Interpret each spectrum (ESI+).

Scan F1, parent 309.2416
277.216: 100 = C18H29O2+ (loss of CH4O)
151.112: 29 = C10H15O+ (loss of C9H18O2)
309.242: 18 = C19H33O3+ precursor
99.080: 16 = C6H11O+
71.085: 15 = C5H11+
121.101: 14 = C9H13+ (loss of C10H20O3)
221.153: 13 = C14H21O2+ (loss of C5H12O)
95.085: 12 = C7H11+
93.070: 12 = C7H9+
81.070: 11 = C6H9+
137.096: 10 = C9H13O+ (loss of C10H20O2)
107.085: 10 = C8H11+
165.127: 10 = C11H17O+ (loss of C8H16O2)
139.111: 9 = C9H15O+ (loss of C10H18O2)
109.101: 9 = C8H13+
135.117: 8 = C10H15+ (loss of C9H18O3)
95.049: 8 = C6H7O+
179.143: 8 = C12H19O+ (loss of C7H14O2)
133.101: 8 = C10H13+ (loss of C9H20O3)
161.132: 7 = C12H17+ (loss of C7H16O3)
249.221: 6 = C17H29O+ (loss of C2H4O2)
119.085: 6 = C9H11+ (loss of C10H22O3)
79.054: 6 = C6H7+
67.054: 5 = C5H7+
147.117: 5 = C11H15+ (loss of C8H18O3)
69.070: 5 = C5H9+
259.205: 5 = C18H27O+ (loss of CH6O2)
97.101: 5 = C7H13+
149.132: 5 = C11H17+ (loss of C8H16O3)
163.111: 4 = C11H15O+ (loss of C8H18O2)
125.096: 4 = C8H13O+ (loss of C11H20O2)
105.069: 4 = C8H9+
145.101: 4 = C11H13+ (loss of C8H20O3)
91.054: 4 = C7H7+
97.064: 4
153.127: 4
Result: Probably FA 18:3;O methyl ester, C19H32O3, as [M+H]+. tR 977 s.

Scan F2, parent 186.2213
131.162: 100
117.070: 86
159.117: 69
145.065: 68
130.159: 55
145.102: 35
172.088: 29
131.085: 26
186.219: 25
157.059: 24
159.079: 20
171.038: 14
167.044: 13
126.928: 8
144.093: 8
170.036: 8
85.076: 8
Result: Tentative composition C12H28N+. Some main peaks are unassigned, so the spectrum may be mixed. tR 981 s.

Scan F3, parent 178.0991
178.099: 100 = C8H17ClNO+ precursor
97.101: 36 = C7H13+ (loss of CH4ClNO)
83.085: 24 = C6H11+ (loss of C2H6ClNO)
125.096: 21
142.123: 10 = C8H16NO+ (loss of HCl)
100.112: 7 = C6H14N+ (loss of C2H3ClO)
107.085: 6
86.060: 6 = C4H8NO+ (loss of C4H9Cl)
100.075: 5 = C5H10NO+ (loss of C3H7Cl)
55.054: 4 = C4H7+ (loss of C4H10ClNO)
81.070: 2 = C6H9+ (loss of C2H8ClNO)
57.070: 2 = C4H9+ (loss of C4H8ClNO)
124.112: 2 = C8H14N+ (loss of H3ClO)
69.033: 2 = C4H5O+ (loss of C4H12ClN)
69.070: 2 = C5H9+ (loss of C3H8ClNO)
91.054: 1
72.044: 1
79.054: 1
83.049: 1
Result: Tentatively 8-chlorooctanamide, NC(=O)CCCCCCCCl (C8H16ClNO, [M+H]+). tR 580 s.
Structure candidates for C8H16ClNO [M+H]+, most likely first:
8-chlorooctanamide, NC(=O)CCCCCCCCl, p=64%
other, p=36%

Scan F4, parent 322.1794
322.178: 100 = C21H24NO2+ precursor
176.070: 60 = C10H10NO2+ (loss of C11H14)
304.190: 6
188.071: 2
121.064: 2
189.079: 1
147.117: 1
229.235: 1
124.075: 1
Result: Tentative composition C21H24NO2+. tR 657 s.

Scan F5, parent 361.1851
129.054: 100 = C6H9O3+
161.081: 74 = C7H13O4+
143.070: 43 = C7H11O3+
115.075: 40 = C6H11O2+
215.127: 34 = C11H19O4+ (loss of C6H10O4)
147.065: 30 = C6H11O4+
275.089: 27
111.044: 23 = C6H7O2+
315.159: 19
183.101: 19 = C10H15O3+ (loss of C7H14O5)
101.059: 19 = C5H9O2+
343.189: 17
201.112: 17 = C10H17O4+ (loss of C7H12O4)
225.126: 16 = C16H17O+ (loss of CH12O7)
171.117: 15 = C13H15+ (loss of C4H14O8)
283.133: 14
315.196: 14
149.096: 14 = C10H13O+
343.155: 13
123.079: 13 = C8H11O+
169.102: 13 = C13H13+ (loss of C4H16O8)
227.106: 13 = C15H15O2+ (loss of C2H14O6)
209.133: 13 = C16H17+ (loss of CH12O8)
163.112: 12 = C11H15O+ (loss of C6H14O7)
161.096: 12 = C11H13O+
119.085: 12 = C9H11+
173.096: 12 = C12H13O+ (loss of C5H16O7)
133.101: 12 = C10H13+
109.064: 12 = C7H9O+
97.064: 12 = C6H9O+
107.085: 12 = C8H11+
283.170: 11
121.101: 11 = C9H13+
151.075: 11 = C9H11O2+
111.080: 11 = C7H11O+
159.116: 11 = C12H15+
Result: Ion C17H29O8+, likely [M+H]+ of C17H28O8; structure open. tR 760 s.

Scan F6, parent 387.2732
284.258: 100
266.247: 73
121.101: 50 = C9H13+
139.111: 45 = C9H15O+
95.085: 43 = C7H11+
277.216: 39 = C18H29O2+ (loss of C3H10O4)
113.096: 31 = C7H13O+
85.101: 29 = C6H13+
81.070: 23 = C6H9+
93.069: 21 = C7H9+
295.226: 21 = C18H31O3+ (loss of C3H8O3)
203.127: 16 = C10H19O4+ (loss of C11H20O2)
97.101: 16 = C7H13+
147.116: 15 = C11H15+
109.101: 15 = C8H13+
107.085: 15 = C8H11+
125.096: 14 = C8H13O+
69.070: 14 = C5H9+
165.127: 13 = C11H17O+
149.096: 13 = C10H13O+
135.117: 12 = C10H15+
141.127: 12 = C9H17O+
133.101: 11 = C10H13+
79.054: 10 = C6H7+
97.065: 10 = C6H9O+
119.086: 10 = C9H11+
151.112: 9 = C10H15O+
67.054: 9 = C5H7+
83.085: 8 = C6H11+
105.069: 8 = C8H9+
131.086: 8 = C10H11+
183.138: 7 = C11H19O2+
123.116: 7 = C9H15+
369.170: 7
189.112: 7 = C9H17O4+ (loss of C12H22O2)
99.080: 7 = C6H11O+
Result: The ion is C21H39O6+. tR 738 s.

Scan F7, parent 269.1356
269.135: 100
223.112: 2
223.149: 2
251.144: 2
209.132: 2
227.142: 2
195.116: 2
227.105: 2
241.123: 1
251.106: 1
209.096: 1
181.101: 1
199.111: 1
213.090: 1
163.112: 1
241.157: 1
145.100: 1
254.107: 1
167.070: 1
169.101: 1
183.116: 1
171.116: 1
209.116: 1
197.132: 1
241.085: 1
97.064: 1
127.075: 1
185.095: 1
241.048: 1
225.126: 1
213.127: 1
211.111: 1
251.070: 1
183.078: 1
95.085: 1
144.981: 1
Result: Probably not a sample metabolite as such: calcium adduct ion, CaC12H25N2S+. tR 622 s.

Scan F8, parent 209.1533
209.154: 100 = C13H21O2+ precursor
153.091: 6 = C9H13O2+ (loss of C4H8)
194.109: 4
181.101: 2
179.085: 2
167.086: 1
149.096: 1 = C10H13O+ (loss of C3H8O)
125.096: 1 = C8H13O+ (loss of C5H8O)
135.080: 1 = C9H11O+ (loss of C4H10O)
57.070: 1 = C4H9+ (loss of C9H12O2)
181.158: 1 = C12H21O+ (loss of CO)
107.085: 1 = C8H11+ (loss of C5H10O2)
191.143: 1 = C13H19O+ (loss of H2O)
149.133: 1 = C11H17+ (loss of C2H4O2)
163.112: 1 = C11H15O+ (loss of C2H6O)
121.101: 1 = C9H13+ (loss of C4H8O2)
135.117: 1 = C10H15+ (loss of C3H6O2)
191.107: 1
151.112: 1 = C10H15O+ (loss of C3H6O)
167.107: 1 = C10H15O2+ (loss of C3H6)
166.077: 1
111.081: 1 = C7H11O+ (loss of C6H10O)
125.060: 1 = C7H9O2+ (loss of C6H12)
Result: Ion C13H21O2+, likely [M+H]+ of C13H20O2; structure open. tR 839 s.

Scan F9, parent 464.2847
215.127: 100 = C11H19O4+
129.054: 98 = C6H9O3+
161.081: 68 = C7H13O4+
328.068: 60
147.065: 51 = C6H11O4+
143.070: 44 = C7H11O3+
111.044: 32 = C6H7O2+
363.036: 27
229.143: 27 = C12H21O4+
308.062: 26
183.102: 22 = C10H15O3+
286.021: 19
402.105: 19
250.074: 18
287.999: 17
101.060: 17 = C5H9O2+
115.075: 16 = C6H11O2+
201.112: 16 = C10H17O4+
288.984: 11
444.151: 11
290.962: 10
365.015: 9
285.010: 7
69.070: 7 = C5H9+
415.234: 6
312.039: 6
83.049: 6 = C5H7O+
287.005: 5
197.118: 5
284.026: 5
303.020: 5
97.064: 5 = C6H9O+
305.016: 5
381.052: 4
151.112: 4 = C10H15O+
292.030: 4
Result: Ion C22H42NO9+, likely [M+NH4]+ of C22H38O9; structure open. This scan alone may not settle the call. tR 961 s.

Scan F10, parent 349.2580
256.263: 100
57.033: 95 = C3H5O+
91.054: 88 = C7H7+
59.049: 45 = C3H7O+
257.267: 43
115.075: 42 = C6H11O2+
240.268: 40
331.192: 24
99.080: 23 = C6H11O+
157.122: 21 = C9H17O2+ (loss of C9H20O4)
303.195: 18
81.070: 17 = C6H9+
285.184: 17
97.064: 15 = C6H9O+
267.174: 13
243.173: 13
69.070: 13 = C5H9+
203.107: 13
257.190: 12
92.057: 12
229.122: 11
75.044: 11 = C3H7O2+
243.138: 10
271.167: 10
159.117: 9 = C12H15+ (loss of C6H22O6)
171.117: 9 = C13H15+ (loss of C5H22O6)
265.815: 8
145.101: 8 = C11H13+
123.080: 8 = C8H11O+
227.143: 8
135.081: 8 = C9H11O+
173.133: 8 = C13H17+ (loss of C5H20O6)
215.107: 8
217.158: 8 = C15H21O+ (loss of C3H16O5)
175.112: 8
305.114: 7
Result: The ion is C18H37O6+. tR 822 s.
Structure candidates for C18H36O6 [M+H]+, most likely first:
C=CCOCC(C)OCC(C)OCC(C)OCC(C)OCC(C)O, p=6%
C=CCOC(C)COC(C)COC(C)COC(C)COC(C)CO, p=6%
other, p=88%

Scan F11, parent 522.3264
147.065: 100 = C6H11O4+
129.054: 80 = C6H9O3+
201.112: 70 = C10H17O4+
215.127: 40 = C11H19O4+
101.059: 25 = C5H9O2+
111.044: 18 = C6H7O2+
292.029: 15
179.105: 12 = C11H15O2+
325.138: 8
269.099: 7
75.912: 7
98.929: 7
57.031: 7
378.251: 6
149.013: 6
367.127: 6
258.069: 6
Result: Ion C25H48NO10+, likely [M+NH4]+ of C25H44O10; structure open. tR 886 s.

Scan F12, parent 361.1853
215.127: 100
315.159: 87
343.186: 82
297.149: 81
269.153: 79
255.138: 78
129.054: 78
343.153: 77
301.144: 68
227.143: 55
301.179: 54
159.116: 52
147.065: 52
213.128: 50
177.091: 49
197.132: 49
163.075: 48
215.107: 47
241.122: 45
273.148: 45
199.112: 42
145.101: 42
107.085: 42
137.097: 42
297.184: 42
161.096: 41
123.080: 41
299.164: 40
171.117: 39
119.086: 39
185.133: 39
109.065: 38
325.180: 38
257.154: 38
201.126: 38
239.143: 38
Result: The ion is C17H29O8+. This scan alone may not settle the call. tR 691 s.

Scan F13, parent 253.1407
253.140: 100 = C12H22NaO4+ precursor
211.094: 25 = C9H16NaO4+ (loss of C3H6)
211.112: 5
235.112: 3
194.009: 2
212.098: 1
225.128: 1
183.117: 1
235.170: 1
182.015: 1
225.164: 1
197.117: 1 = C11H17O3+ (loss of CH5NaO)
95.087: 1
197.133: 1
197.096: 1
179.107: 1
193.159: 1
175.076: 1
161.133: 1
193.102: 1
169.102: 1
235.148: 1
107.086: 1
175.149: 1
248.992: 1
133.102: 1
137.097: 1
109.102: 1
211.148: 1
167.108: 1
155.087: 1
208.097: 1
161.060: 1
207.118: 1
121.102: 1
210.103: 1
Result: Ion C12H22NaO4+, likely [M+Na]+ of C12H22O4; structure open. Class: Fatty Acyls. This scan alone may not settle the call. tR 984 s.
Structure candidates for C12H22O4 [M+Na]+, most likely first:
Diisopropyl adipate, CC(C)OC(=O)CCCCC(=O)OC(C)C, p=36%
dipropan-2-yl 3-methylpentanedioate, CC(CC(=O)OC(C)C)CC(=O)OC(C)C, p=5%
dipropan-2-yl 2,3-dimethylbutanedioate, CC(C)OC(=O)C(C)C(C)C(=O)OC(C)C, p=4%
other, p=55%

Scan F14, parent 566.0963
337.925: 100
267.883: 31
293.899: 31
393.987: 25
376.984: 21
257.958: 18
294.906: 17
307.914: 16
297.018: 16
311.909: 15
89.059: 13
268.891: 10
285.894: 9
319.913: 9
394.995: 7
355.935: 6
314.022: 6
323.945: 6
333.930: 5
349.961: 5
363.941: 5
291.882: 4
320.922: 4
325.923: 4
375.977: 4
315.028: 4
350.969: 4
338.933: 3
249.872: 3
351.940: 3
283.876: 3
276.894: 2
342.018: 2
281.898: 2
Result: Likely inorganic or metal-containing ion. tR 818 s.

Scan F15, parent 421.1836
421.181: 100 = C20H30NaO8+ precursor
305.099: 43 = C14H18NaO6+ (loss of C6H12O2)
193.049: 38 = C10H9O4+
149.023: 17 = C8H5O3+
217.086: 16 = C13H13O3+
124.075: 13
149.071: 8
261.112: 6 = C15H17O4+ (loss of C5H13NaO4)
150.091: 5
100.112: 5
298.118: 4
207.064: 4 = C11H11O4+
151.075: 3 = C9H11O2+
203.106: 3 = C13H15O2+
403.213: 3
119.085: 3 = C9H11+
403.169: 3
189.054: 3 = C11H9O3+
205.121: 3 = C13H17O2+
145.100: 3 = C11H13+
109.064: 3 = C7H9O+
69.070: 3 = C5H9+
121.100: 3 = C9H13+
325.142: 3 = C20H21O4+ (loss of H9NaO4)
283.169: 3 = C19H23O2+ (loss of CH7NaO6)
107.085: 3 = C8H11+
135.080: 3 = C9H11O+
229.123: 3 = C15H17O2+ (loss of C5H13NaO6)
93.070: 3 = C7H9+
357.133: 2
149.095: 2 = C10H13O+
133.064: 2 = C9H9O+
307.171: 2
157.101: 2 = C12H13+
241.122: 2
165.090: 2 = C10H13O2+
Result: Tentative composition C20H30NaO8+. This scan alone may not settle the call. tR 743 s.

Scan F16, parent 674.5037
59.049: 100 = C3H7O+
117.091: 41 = C6H13O2+
89.059: 22 = C4H9O2+
133.085: 17 = C6H13O3+
115.075: 14 = C6H11O2+
227.052: 10
612.526: 9
392.733: 8
57.033: 7 = C3H5O+
175.132: 6 = C9H19O3+
608.607: 6
308.892: 6
270.134: 6
563.831: 6
295.750: 6
474.225: 6
368.250: 5
82.925: 5
281.338: 5
223.845: 5
140.103: 5
138.016: 5
130.122: 5
72.022: 5
Result: [M+NH4]+ of C33H68O12, probably PPG (11), CC(O)COC(C)COC(C)COC(C)COC(C)COC(C)COC(C)COC(C)COC(C)COC(C)COC(C)CO. Class: Organooxygen compounds. tR 981 s.
Structure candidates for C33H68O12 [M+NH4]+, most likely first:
PPG (11), CC(O)COC(C)COC(C)COC(C)COC(C)COC(C)COC(C)COC(C)COC(C)COC(C)COC(C)CO, p=84%
other, p=16%

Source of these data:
Source given for the study: environmental samples
Instrument: Q Exactive
Preparation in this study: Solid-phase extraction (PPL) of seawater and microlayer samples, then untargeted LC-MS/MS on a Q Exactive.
Sample metadata: setting: seaspray mesocosm; extract: solid-phase extraction (PPL); material: dissolved organic matter
Dataset: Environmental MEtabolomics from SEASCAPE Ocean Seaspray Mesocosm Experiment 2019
